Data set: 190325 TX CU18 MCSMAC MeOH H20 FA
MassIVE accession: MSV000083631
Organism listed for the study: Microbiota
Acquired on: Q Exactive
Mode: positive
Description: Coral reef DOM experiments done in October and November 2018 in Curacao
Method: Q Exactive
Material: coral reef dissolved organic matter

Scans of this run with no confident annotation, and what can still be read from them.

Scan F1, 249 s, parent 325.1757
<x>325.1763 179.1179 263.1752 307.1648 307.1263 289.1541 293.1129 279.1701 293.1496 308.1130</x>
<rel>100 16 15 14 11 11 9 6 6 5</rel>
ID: Ion C16H25N2O5+, likely [M+H]+ of C16H24N2O5; structure open.

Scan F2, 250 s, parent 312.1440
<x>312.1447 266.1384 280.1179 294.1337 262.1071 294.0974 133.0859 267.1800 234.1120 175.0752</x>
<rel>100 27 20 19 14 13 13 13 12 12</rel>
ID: Ion C15H22NO6+, likely [M+H]+ of C15H21NO6; structure open. (p = 0.87).
Peak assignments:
- 133.0859 C6H13O3+ (loss of C9H9NO3)
- 175.0752 C11H11O2+ (loss of C4H11NO4)
- 262.1071 C14H16NO4+ (loss of CH6O2)
- 266.1384 C14H20NO4+ (loss of CH2O2)
- 280.1179 C14H18NO5+ (loss of CH4O)
- 294.1337 C15H20NO5+ (loss of H2O)
- 312.1447 C15H22NO6+ (precursor)
Ranked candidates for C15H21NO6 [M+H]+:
- Domoic acid, CC(=CC=CC(C)C(=O)O)C1CNC(C(=O)O)C1CC(=O)O, p=21%
- something else, p=79%

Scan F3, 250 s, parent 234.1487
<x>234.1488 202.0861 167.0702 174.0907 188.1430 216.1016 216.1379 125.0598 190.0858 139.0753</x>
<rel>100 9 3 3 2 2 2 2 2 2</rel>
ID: Tentative composition C14H20NO2+.
